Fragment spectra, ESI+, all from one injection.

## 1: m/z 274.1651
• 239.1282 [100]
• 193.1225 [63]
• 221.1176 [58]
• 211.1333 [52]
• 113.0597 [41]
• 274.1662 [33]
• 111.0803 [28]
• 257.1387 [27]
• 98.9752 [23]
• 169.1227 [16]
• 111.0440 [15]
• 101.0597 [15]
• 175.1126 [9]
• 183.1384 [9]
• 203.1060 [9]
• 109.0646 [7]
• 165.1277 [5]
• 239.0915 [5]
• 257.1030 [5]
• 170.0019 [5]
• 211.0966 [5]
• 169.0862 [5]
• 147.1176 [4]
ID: Low-mass fragments fit 169.1227 C10H17O2+, 165.1277 C11H17O+, 113.0597 C6H9O2+, 111.0803 C7H11O+, 111.0440 C6H7O2+, 109.0646 C7H9O+, 101.0597 C5H9O2+. Formula: undetermined. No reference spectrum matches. RT = 251 s

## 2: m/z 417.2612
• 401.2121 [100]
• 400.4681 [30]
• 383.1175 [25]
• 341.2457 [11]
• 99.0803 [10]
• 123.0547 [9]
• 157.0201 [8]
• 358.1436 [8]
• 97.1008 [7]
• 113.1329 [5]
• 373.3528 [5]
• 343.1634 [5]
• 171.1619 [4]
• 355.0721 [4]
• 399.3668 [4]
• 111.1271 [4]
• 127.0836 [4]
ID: Low-mass fragments fit 99.0803 C6H11O+, 97.1008 C7H13+. Formula: undetermined. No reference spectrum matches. RT = 326 s

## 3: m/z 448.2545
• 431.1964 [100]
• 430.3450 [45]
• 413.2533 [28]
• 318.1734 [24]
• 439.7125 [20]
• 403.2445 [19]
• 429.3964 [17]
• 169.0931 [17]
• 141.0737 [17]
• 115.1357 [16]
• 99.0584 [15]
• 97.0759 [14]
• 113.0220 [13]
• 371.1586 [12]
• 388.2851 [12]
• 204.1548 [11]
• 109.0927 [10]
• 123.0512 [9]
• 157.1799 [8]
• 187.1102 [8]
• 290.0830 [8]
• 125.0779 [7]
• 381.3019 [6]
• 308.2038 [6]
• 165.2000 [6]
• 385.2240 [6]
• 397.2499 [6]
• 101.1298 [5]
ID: Low-mass fragments fit 97.0759 C5H9N2+. Formula: undetermined. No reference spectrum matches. RT = 411 s

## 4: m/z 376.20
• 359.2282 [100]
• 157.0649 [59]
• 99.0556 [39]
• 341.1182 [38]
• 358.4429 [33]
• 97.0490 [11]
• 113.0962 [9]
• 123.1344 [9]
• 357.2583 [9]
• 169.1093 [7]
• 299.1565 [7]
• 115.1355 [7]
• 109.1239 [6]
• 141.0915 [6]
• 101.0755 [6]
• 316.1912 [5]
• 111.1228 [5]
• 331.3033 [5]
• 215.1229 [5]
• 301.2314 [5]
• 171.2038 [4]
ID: Low-mass fragments fit 141.0915 C8H13O2+, 113.0962 C7H13O+, 99.0556 C4H7N2O+. Formula: undetermined. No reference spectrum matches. RT = 310 s

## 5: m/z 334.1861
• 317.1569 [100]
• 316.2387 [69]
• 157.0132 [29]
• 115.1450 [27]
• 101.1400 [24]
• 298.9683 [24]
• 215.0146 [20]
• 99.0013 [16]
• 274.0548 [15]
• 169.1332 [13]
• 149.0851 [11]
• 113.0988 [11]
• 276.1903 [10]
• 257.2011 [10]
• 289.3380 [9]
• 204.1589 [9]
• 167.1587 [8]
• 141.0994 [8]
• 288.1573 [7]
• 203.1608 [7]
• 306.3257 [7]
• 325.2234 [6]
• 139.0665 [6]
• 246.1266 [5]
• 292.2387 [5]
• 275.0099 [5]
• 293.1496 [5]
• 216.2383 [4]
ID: Low-mass fragments fit 169.1332 C9H17N2O+. Formula: undetermined. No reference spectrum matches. RT = 1075 s

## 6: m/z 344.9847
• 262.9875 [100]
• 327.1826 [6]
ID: Formula: undetermined. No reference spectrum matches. RT = 155 s

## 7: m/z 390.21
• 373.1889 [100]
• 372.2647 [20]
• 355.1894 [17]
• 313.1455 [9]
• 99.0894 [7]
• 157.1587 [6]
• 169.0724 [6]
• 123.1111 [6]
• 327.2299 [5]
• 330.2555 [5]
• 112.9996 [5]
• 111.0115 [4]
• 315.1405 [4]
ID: Low-mass fragments fit 169.0724 C6H9N4O2+, 157.1587 C10H21O+. Formula: undetermined. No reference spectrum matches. RT = 238 s

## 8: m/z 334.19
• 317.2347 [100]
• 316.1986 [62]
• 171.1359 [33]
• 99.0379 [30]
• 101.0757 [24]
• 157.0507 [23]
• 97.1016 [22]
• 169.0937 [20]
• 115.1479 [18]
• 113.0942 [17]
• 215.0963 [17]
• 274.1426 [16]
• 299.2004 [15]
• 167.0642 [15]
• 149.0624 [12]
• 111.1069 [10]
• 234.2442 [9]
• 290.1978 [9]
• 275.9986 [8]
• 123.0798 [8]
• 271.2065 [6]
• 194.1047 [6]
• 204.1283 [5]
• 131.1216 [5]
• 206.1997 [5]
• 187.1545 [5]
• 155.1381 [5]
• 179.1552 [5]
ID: Low-mass fragments fit 115.1479 C8H19+, 97.1016 C7H13+. Formula: undetermined. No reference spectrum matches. RT = 733 s

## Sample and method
Acquired on: LTQ Velos ETD
Run type: blank
Method: LC-MS/MS lipidomics positive mode
Data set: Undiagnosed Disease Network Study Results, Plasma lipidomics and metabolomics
